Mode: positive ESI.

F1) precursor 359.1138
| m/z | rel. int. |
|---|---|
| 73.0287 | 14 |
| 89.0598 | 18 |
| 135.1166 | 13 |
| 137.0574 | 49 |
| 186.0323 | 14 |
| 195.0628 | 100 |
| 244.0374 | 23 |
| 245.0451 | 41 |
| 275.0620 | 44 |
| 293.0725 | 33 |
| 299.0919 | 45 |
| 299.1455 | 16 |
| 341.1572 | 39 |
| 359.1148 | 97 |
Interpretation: Ion formula probably C16H23O7S+. This scan alone may not settle the call. Observed at 3.5 min.

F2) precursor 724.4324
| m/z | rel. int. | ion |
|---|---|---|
| 73.0286 | 100 | C3H5O2+ |
| 87.0441 | 11 | C4H7O2+ |
| 89.0597 | 60 | C4H9O2+ |
| 117.0546 | 4 |  |
| 131.0703 | 3 |  |
| 133.0859 | 32 |  |
| 177.1121 | 8 |  |
| 205.1070 | 7 | C9H17O5+ |
Interpretation: C31H66NO17+; most likely C31H62O17 as [M+NH4]+. No structure assigned. Class: Carboxylic acids and derivatives. (p = 0.82). Observed at 3.5 min.
Ranked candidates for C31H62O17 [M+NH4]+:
  O=C(O)CCOCCOCCOCCOCCOCCOCCOCCOCCOCCOCCOCCOCCOCCOCCO 15%
  O=COCCOCCOCCOCCOCCOCCOCCOCCOCCOCCOCCOCCOCCOCCOCCO (in silico) 10%
  COC(=O)COCCOCCOCCOCCOCCOCCOCCOCCOCCOCCOCCOCCOCCOCCO 8%
  other 67%

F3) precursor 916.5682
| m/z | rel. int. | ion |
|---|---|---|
| 73.0650 | 3 |  |
| 87.0441 | 26 | C4H7O2+ |
| 89.0597 | 100 | C4H9O2+ (*CCOCCO) |
| 131.0703 | 6 | C6H11O3+ |
| 133.0859 | 55 |  |
| 175.0965 | 3 |  |
| 177.1121 | 13 |  |
Interpretation: [M+NH4]+ of C40H82O21, probably OCCOCCOCCOCCOCCOCCOCCOCCOCCOCCOCCOCCOCCOCCOCCOCCOCCOCCOCCOCCO. Class: Organooxygen compounds. (p = 0.77). Observed at 3.5 min.
Ranked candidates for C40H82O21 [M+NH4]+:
  OCCOCCOCCOCCOCCOCCOCCOCCOCCOCCOCCOCCOCCOCCOCCOCCOCCOCCOCCOCCO 77%
  other 23%

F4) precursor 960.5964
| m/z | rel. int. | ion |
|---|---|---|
| 87.0441 | 35 | C4H7O2+ |
| 89.0597 | 100 | C4H9O2+ (*CCOCCO) |
| 103.0390 | 6 | C4H7O3+ |
| 117.0909 | 3 |  |
| 131.0703 | 8 | C6H11O3+ |
| 133.0859 | 53 |  |
| 175.0961 | 4 |  |
| 177.1122 | 12 |  |
| 447.3457 | 3 |  |
Interpretation: [M+NH4]+ of C42H86O22, probably OCCOCCOCCOCCOCCOCCOCCOCCOCCOCCOCCOCCOCCOCCOCCOCCOCCOCCOCCOCCOCCO. This scan alone may not settle the call. (p = 0.71). Observed at 3.6 min.
Ranked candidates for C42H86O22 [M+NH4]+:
  OCCOCCOCCOCCOCCOCCOCCOCCOCCOCCOCCOCCOCCOCCOCCOCCOCCOCCOCCOCCOCCO 71%
  other 29%

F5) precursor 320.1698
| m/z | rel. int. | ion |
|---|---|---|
| 79.0544 | 4 |  |
| 81.0700 | 19 | C6H9+ |
| 95.0855 | 5 | C7H11+ |
| 123.0804 | 100 | C8H11O+ |
| 124.0839 | 5 |  |
| 183.1015 | 35 | C10H15O3+ |
| 215.1280 | 29 | C11H19O4+ |
| 227.1040 | 7 |  |
| 249.1169 | 15 |  |
| 303.1795 | 5 |  |
Interpretation: C14H26NO7+; most likely C14H22O7 as [M+NH4]+. No structure assigned. (p = 0.76). Observed at 3.6 min.

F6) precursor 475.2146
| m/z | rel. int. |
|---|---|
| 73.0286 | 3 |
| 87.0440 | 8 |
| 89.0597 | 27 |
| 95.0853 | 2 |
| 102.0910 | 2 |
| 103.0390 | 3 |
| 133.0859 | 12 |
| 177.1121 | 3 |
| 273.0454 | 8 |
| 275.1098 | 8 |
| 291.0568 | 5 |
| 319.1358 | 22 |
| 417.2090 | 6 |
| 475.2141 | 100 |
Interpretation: Small ions: 103.0390 C4H7O3+, 95.0853 C7H11+, 89.0597 C4H9O2+, 87.0440 C4H7O2+, 73.0286 C3H5O2+. Often a marker: 89.0597 (polyethylene glycol unit); isomers are possible. Ranked ion formulas (unconfirmed): C17H35N2O13+ (91% of fragment height). Observed at 3.6 min.

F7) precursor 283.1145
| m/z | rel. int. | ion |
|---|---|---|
| 57.0703 | 7 | C4H9+ |
| 60.0448 | 6 |  |
| 69.0700 | 5 | C5H9+ |
| 71.0859 | 5 | C5H11+ |
| 81.0700 | 5 | C6H9+ |
| 89.0597 | 100 | C4H9O2+ |
| 95.0855 | 5 | C7H11+ |
| 133.0858 | 39 |  |
| 135.1171 | 5 | C10H15+ |
| 177.1117 | 6 |  |
| 223.0942 | 9 | C10H16NaO4+ loss of C2H4O2 |
| 236.9475 | 5 |  |
| 259.9645 | 6 |  |
| 283.1147 | 40 | C12H20NaO6+ precursor |
Interpretation: C12H20NaO6+; most likely C12H20O6 as [M+Na]+. No structure assigned. (p = 0.85). Observed at 3.6 min.

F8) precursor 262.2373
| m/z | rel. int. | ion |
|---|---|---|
| 70.0654 | 5 | C4H8N+ |
| 81.0700 | 4 | C6H9+ |
| 88.0757 | 10 | C4H10NO+ |
| 95.0856 | 2 | C7H11+ |
| 102.0913 | 7 | C5H12NO+ |
| 123.0805 | 3 | C8H11O+ |
| 125.0961 | 7 | C8H13O+ |
| 183.0779 | 4 |  |
| 185.1172 | 3 |  |
| 200.2008 | 55 | C12H26NO+ loss of C2H6O2 |
| 201.2038 | 3 |  |
| 244.2269 | 4 | C14H30NO2+ loss of H2O |
| 244.9359 | 4 |  |
| 262.2373 | 100 | C14H32NO3+ precursor |
Interpretation: [M+H]+ of C14H31NO3; best candidate, uncertain: 2-[2-(2-hydroxyethoxy)ethyl-octylamino]ethanol, CCCCCCCCN(CCO)CCOCCO. Class: Organonitrogen compounds. (p = 0.55). Observed at 3.7 min.
Ranked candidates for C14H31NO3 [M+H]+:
  2-[2-(2-hydroxyethoxy)ethyl-octylamino]ethanol, CCCCCCCCN(CCO)CCOCCO 55%
  other 45%

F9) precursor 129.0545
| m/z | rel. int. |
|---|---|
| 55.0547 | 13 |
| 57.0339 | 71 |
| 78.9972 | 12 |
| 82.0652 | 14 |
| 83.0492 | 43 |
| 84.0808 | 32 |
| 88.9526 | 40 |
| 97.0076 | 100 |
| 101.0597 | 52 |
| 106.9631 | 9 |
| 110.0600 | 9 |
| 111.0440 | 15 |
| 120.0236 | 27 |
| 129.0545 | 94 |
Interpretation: Precursor loses H2O to 111.0440, CO to 101.0597, CH2O2 to 83.0492, C2H2O3 to 55.0547. Small ions: 111.0440 C6H7O2+, 101.0597 C5H9O2+, 83.0492 C5H7O+, 57.0339 C3H5O+, 55.0547 C4H7+. Observed at 3.7 min.

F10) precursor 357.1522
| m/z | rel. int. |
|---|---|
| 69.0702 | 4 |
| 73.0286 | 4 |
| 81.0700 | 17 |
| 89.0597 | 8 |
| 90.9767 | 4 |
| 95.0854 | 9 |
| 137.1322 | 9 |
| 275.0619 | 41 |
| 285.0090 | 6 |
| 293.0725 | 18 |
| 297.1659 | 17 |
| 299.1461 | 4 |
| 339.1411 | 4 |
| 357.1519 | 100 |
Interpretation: Ion formula probably C15H26NaO8+. This ion alone may not settle the call. Observed at 3.7 min.

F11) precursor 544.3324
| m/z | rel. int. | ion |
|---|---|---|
| 73.0286 | 5 | C3H5O2+ |
| 83.0856 | 7 | C6H11+ |
| 87.0441 | 10 | C4H7O2+ |
| 89.0597 | 42 | C4H9O2+ |
| 111.0805 | 4 | C7H11O+ |
| 133.0859 | 21 |  |
| 177.1119 | 5 |  |
| 183.1016 | 6 | C10H15O3+ |
| 201.1120 | 100 | C10H17O4+ |
| 202.1154 | 4 |  |
| 245.1382 | 22 | C12H21O5+ |
| 289.1639 | 12 | C14H25O6+ |
| 333.1909 | 5 |  |
| 509.2968 | 3 |  |
Interpretation: [M+NH4]+ of C24H46O12; best candidate, uncertain: O=C(CCCCCCC(=O)OCCOCCOCCOCCO)OCCOCCOCCOCCO. Class: Fatty Acyls. (p = 0.61). Observed at 3.8 min.
Ranked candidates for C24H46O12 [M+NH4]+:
  O=C(CCCCCCC(=O)OCCOCCOCCOCCO)OCCOCCOCCOCCO 61%
  other 39%

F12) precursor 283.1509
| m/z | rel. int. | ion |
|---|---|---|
| 57.0704 | 3 | C4H9+ |
| 69.0702 | 4 | C5H9+ |
| 71.0859 | 3 | C5H11+ |
| 81.0701 | 3 | C6H9+ |
| 83.0855 | 3 | C6H11+ |
| 89.0597 | 52 | C4H9O2+ |
| 95.0856 | 4 | C7H11+ |
| 97.1013 | 4 | C7H13+ |
| 98.9841 | 4 |  |
| 133.0859 | 21 |  |
| 177.1119 | 3 |  |
| 205.0909 | 8 |  |
| 249.0012 | 6 |  |
| 283.1508 | 100 | C13H24NaO5+ precursor |
Interpretation: Ion formula probably C13H24NaO5+. This ion alone may not settle the call. (p = 0.52). Observed at 3.8 min.

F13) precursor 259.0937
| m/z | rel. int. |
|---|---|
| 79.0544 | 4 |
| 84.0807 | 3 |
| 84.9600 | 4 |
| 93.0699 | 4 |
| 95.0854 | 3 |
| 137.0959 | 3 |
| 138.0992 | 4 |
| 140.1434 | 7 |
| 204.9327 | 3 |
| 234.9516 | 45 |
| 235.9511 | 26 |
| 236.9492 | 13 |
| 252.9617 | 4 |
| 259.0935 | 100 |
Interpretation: The ion is C13H16NaO4+. This ion alone may not settle the call. Observed at 3.8 min.

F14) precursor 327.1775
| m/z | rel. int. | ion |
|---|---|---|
| 79.0543 | 1 | C6H7+ |
| 87.0442 | 1 | C4H7O2+ |
| 89.0597 | 12 | C4H9O2+ |
| 107.0855 | 5 | C8H11+ |
| 125.0209 | 2 | C4H6NaO3+ |
| 125.0961 | 1 | C8H13O+ |
| 133.0858 | 6 |  |
| 177.1119 | 1 |  |
| 185.1166 | 1 | C10H17O3+ |
| 207.0999 | 1 | C10H16NaO3+ |
| 227.1054 | 1 |  |
| 249.1168 | 2 |  |
| 267.1203 | 4 | C12H20NaO5+ loss of C3H8O |
| 327.1770 | 100 | C15H28NaO6+ precursor |
Interpretation: C15H28NaO6+; most likely C15H28O6 as [M+Na]+. No structure assigned. This scan alone may not settle the call. (p = 0.75). Observed at 3.8 min.

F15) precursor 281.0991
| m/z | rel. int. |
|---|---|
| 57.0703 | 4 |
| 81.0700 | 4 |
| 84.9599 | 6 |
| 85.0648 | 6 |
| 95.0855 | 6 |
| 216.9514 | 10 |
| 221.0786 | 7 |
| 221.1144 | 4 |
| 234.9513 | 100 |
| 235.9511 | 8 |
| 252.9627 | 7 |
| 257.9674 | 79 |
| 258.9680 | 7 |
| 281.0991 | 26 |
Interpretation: Ion formula probably C12H18NaO6+. This scan alone may not settle the call. Some main peaks are unassigned, so the spectrum may be mixed. Observed at 3.9 min.

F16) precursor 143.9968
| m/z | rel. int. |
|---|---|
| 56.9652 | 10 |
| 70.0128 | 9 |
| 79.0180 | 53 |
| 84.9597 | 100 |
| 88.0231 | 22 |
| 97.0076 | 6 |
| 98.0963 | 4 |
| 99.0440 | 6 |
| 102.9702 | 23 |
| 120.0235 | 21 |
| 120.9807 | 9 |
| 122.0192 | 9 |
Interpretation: Likely inorganic or metal-containing ion. This scan alone may not settle the call. (p = 0.78). Observed at 3.9 min.

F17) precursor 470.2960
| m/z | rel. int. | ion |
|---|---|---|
| 73.0287 | 16 | C3H5O2+ |
| 87.0441 | 27 | C4H7O2+ |
| 89.0598 | 66 | C4H9O2+ |
| 95.0491 | 8 | C6H7O+ |
| 103.0391 | 9 | C4H7O3+ |
| 131.0854 | 14 | C10H11+ |
| 133.0860 | 42 |  |
| 177.1125 | 9 |  |
| 199.1329 | 13 | C11H19O3+ |
| 201.1116 | 11 | C10H17O4+ |
| 215.1279 | 100 | C11H19O4+ |
| 259.1532 | 12 |  |
| 303.1795 | 8 |  |
| 411.1630 | 7 |  |
Interpretation: C21H44NO10+; most likely C21H40O10 as [M+NH4]+. No structure assigned. (p = 0.88). Observed at 3.9 min.
Ranked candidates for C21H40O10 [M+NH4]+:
  O=C(O)CCCCCCCC(=O)OCCOCCOCCOCCOCCOCCO (in silico) 19%
  other 81%

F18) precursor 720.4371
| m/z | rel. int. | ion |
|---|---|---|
| 73.0287 | 3 |  |
| 83.0856 | 9 | C6H11+ |
| 87.0441 | 7 | C4H7O2+ |
| 89.0597 | 42 | C4H9O2+ |
| 111.0804 | 4 |  |
| 133.0859 | 24 |  |
| 177.1123 | 5 |  |
| 183.1016 | 7 | C10H15O3+ |
| 201.1120 | 100 | C10H17O4+ |
| 202.1153 | 4 |  |
| 227.1277 | 3 |  |
| 245.1382 | 25 | C12H21O5+ |
| 289.1640 | 13 | C14H25O6+ |
| 333.1899 | 5 | C16H29O7+ |
Interpretation: C32H66NO16+; most likely C32H62O16 as [M+NH4]+. No structure assigned. (p = 0.90). Observed at 4.0 min.
Ranked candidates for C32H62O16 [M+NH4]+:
  O=C(CCCCCCC(=O)OCCOCCOCCOCCOCCOCCO)OCCOCCOCCOCCOCCOCCO (in silico) 8%
  O=C(O)CCCCCCC(=O)OCCOCCOCCOCCOCCOCCOCCOCCOCCOCCOCCOCCO (in silico) 8%
  other 84%

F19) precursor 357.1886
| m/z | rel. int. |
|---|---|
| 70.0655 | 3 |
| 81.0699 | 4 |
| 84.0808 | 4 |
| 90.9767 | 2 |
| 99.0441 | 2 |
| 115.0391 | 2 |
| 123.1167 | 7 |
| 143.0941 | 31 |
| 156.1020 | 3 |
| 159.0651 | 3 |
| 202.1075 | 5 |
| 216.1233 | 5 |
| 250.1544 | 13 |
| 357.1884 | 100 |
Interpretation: Small ions: 156.1020 C8H14NO2+, 123.1167 C9H15+, 115.0391 C5H7O3+, 99.0441 C5H7O2+, 84.0808 C5H10N+, 81.0699 C6H9+, 70.0655 C4H8N+. Observed at 4.0 min.

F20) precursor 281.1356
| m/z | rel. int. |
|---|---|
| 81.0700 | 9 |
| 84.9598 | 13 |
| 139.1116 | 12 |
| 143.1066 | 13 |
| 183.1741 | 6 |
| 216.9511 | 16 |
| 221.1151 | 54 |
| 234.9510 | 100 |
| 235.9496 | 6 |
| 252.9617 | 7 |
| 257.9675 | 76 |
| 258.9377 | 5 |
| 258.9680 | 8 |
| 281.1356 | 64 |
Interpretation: Likely metal adduct ion. (p = 0.56). Observed at 4.1 min.

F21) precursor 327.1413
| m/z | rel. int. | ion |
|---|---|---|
| 70.0655 | 1 |  |
| 87.0442 | 1 |  |
| 89.0598 | 27 | C4H9O2+ |
| 121.0623 | 6 | C6H10NaO+ |
| 123.0414 | 3 | C5H8NaO2+ |
| 133.0859 | 13 |  |
| 137.0573 | 4 | C6H10NaO2+ |
| 164.0808 | 2 |  |
| 177.1122 | 2 |  |
| 193.0648 | 1 |  |
| 197.0784 | 3 | C8H14NaO4+ |
| 215.1281 | 2 | C11H19O4+ |
| 283.1760 | 1 |  |
| 327.1413 | 100 | C14H24NaO7+ precursor |
Interpretation: Ion formula probably C14H24NaO7+. This ion alone may not settle the call. (p = 0.69). Observed at 4.1 min.

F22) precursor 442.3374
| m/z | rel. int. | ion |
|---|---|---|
| 57.0340 | 7 | C3H5O+ |
| 59.0496 | 100 | C3H7O+ |
| 117.0910 | 36 | C6H13O2+ |
| 175.1329 | 12 | C9H19O3+ |
| 233.1747 | 4 |  |
Interpretation: [M+NH4]+ of C21H44O8, probably PPG (7), CC(O)COC(C)COC(C)COC(C)COC(C)COC(C)COC(C)CO. (p = 0.86). Observed at 4.2 min.
Ranked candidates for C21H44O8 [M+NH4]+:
  PPG (7), CC(O)COC(C)COC(C)COC(C)COC(C)COC(C)COC(C)CO 86%
  CC(O)COCC(C)OCC(C)OCC(C)OCC(C)OCC(C)OCC(C)O 3%
  other 11%

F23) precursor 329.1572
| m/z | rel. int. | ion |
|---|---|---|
| 73.0287 | 6 | C3H5O2+ |
| 81.0701 | 8 | C6H9+ |
| 84.0809 | 7 |  |
| 89.0597 | 17 | C4H9O2+ |
| 91.0543 | 6 | C7H7+ |
| 93.0700 | 6 | C7H9+ |
| 105.0700 | 5 | C8H9+ |
| 107.0854 | 13 | C8H11+ |
| 131.0856 | 16 | C10H11+ |
| 133.0860 | 9 |  |
| 149.0962 | 99 | C10H13O+ |
| 165.0894 | 4 | C8H14NaO2+ |
| 285.1312 | 5 | C12H22NaO6+ loss of C2H4O |
| 329.1572 | 100 | C14H26NaO7+ precursor |
Interpretation: Ion formula probably C14H26NaO7+. This ion alone may not settle the call. (p = 0.68). Observed at 4.2 min.

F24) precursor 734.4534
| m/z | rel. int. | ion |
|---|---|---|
| 87.0441 | 4 | C4H7O2+ |
| 89.0597 | 35 | C4H9O2+ |
| 97.1011 | 7 | C7H13+ |
| 125.0961 | 7 | C8H13O+ |
| 133.0858 | 17 |  |
| 177.1121 | 4 |  |
| 197.1171 | 3 |  |
| 215.1279 | 100 | C11H19O4+ |
| 216.1312 | 5 |  |
| 241.1435 | 3 |  |
| 259.1536 | 16 | C13H23O5+ |
| 303.1795 | 9 | C15H27O6+ |
| 347.2063 | 4 |  |
Interpretation: C33H68NO16+; most likely C33H64O16 as [M+NH4]+. No structure assigned. (p = 0.86). Observed at 4.2 min.

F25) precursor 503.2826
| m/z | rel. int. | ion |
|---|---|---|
| 73.0287 | 4 | C3H5O2+ |
| 73.0650 | 1 | C4H9O+ |
| 80.0546 | 2 |  |
| 87.0442 | 3 | C4H7O2+ |
| 89.0598 | 11 | C4H9O2+ |
| 102.0675 | 1 |  |
| 115.0754 | 3 | C6H11O2+ |
| 124.0807 | 1 |  |
| 131.0704 | 1 | C6H11O3+ |
| 133.0859 | 5 |  |
| 177.1122 | 2 |  |
| 221.1385 | 1 | C10H21O5+ |
| 331.1724 | 2 | C14H28NaO7+ |
| 503.2833 | 100 | C23H44NaO10+ precursor |
Interpretation: C23H44NaO10+; most likely C23H44O10 as [M+Na]+. No structure assigned. This ion alone may not settle the call. (p = 0.75). Observed at 4.2 min.

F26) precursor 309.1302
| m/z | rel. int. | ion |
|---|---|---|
| 57.0340 | 7 | C3H5O+ |
| 59.0496 | 3 | C3H7O+ |
| 81.0699 | 3 | C6H9+ |
| 121.1012 | 2 | C9H13+ |
| 143.1066 | 5 | C8H15O2+ |
| 144.1101 | 3 |  |
| 235.1304 | 7 | C12H20NaO3+ loss of C2H2O3 |
| 249.1096 | 17 | C12H18NaO4+ loss of C2H4O2 |
| 249.1456 | 2 |  |
| 258.9362 | 3 |  |
| 268.9218 | 4 |  |
| 286.9319 | 21 |  |
| 304.9418 | 2 |  |
| 309.1304 | 100 | C14H22NaO6+ precursor |
Interpretation: C14H22NaO6+; most likely C14H22O6 as [M+Na]+. No structure assigned. This scan alone may not settle the call. (p = 0.73). Observed at 4.2 min.

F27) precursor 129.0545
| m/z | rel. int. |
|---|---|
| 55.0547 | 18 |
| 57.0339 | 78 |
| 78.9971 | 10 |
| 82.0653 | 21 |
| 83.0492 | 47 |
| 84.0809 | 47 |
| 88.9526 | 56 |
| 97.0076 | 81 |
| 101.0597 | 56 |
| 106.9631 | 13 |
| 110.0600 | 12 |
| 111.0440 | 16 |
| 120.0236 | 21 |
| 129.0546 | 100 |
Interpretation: Precursor loses H2O to 111.0440, CO to 101.0597, CH2O2 to 83.0492, C2H2O3 to 55.0547. Small ions: 111.0440 C6H7O2+, 101.0597 C5H9O2+, 83.0492 C5H7O+, 57.0339 C3H5O+, 55.0547 C4H7+. Observed at 4.2 min.

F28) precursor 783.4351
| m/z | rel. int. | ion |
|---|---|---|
| 55.0548 | 7 | C4H7+ |
| 79.0543 | 15 | C6H7+ |
| 81.0336 | 23 | C5H5O+ |
| 81.0701 | 9 | C6H9+ |
| 83.0493 | 14 | C5H7O+ |
| 89.0596 | 21 | C4H9O2+ |
| 91.0542 | 9 | C7H7+ |
| 93.0699 | 8 | C7H9+ |
| 95.0492 | 8 | C6H7O+ |
| 95.0856 | 7 | C7H11+ |
| 105.0696 | 13 | C8H9+ |
| 131.0855 | 10 | C10H11+ |
| 133.0862 | 8 |  |
| 783.4352 | 100 | C35H68NaO17+ precursor |
Interpretation: C35H68NaO17+; most likely C35H68O17 as [M+Na]+. No structure assigned. This ion alone may not settle the call. (p = 0.76). Observed at 4.2 min.

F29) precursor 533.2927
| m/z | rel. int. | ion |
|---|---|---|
| 58.0417 | 1 |  |
| 73.0286 | 7 | C3H5O2+ |
| 73.0651 | 1 | C4H9O+ |
| 80.0545 | 2 |  |
| 87.0441 | 4 | C4H7O2+ |
| 89.0597 | 16 | C4H9O2+ |
| 102.0675 | 2 |  |
| 115.0753 | 3 | C6H11O2+ |
| 124.0810 | 1 |  |
| 133.0858 | 8 |  |
| 177.1122 | 2 |  |
| 331.1720 | 2 | C14H28NaO7+ |
| 393.2258 | 1 | C22H33O6+ |
| 533.2930 | 100 | C24H46NaO11+ precursor |
Interpretation: C24H46NaO11+; most likely C24H46O11 as [M+Na]+. No structure assigned. This ion alone may not settle the call. (p = 0.75). Observed at 4.3 min.

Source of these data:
Organism: Homo sapiens
Instrument: Q Exactive
Study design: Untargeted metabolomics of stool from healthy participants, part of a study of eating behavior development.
Method: C18 RP-UHPLC, Q Exactive, positive mode
Clinical group: healthy
Extract: ethanol-water (9:1)
Material: stool
Project: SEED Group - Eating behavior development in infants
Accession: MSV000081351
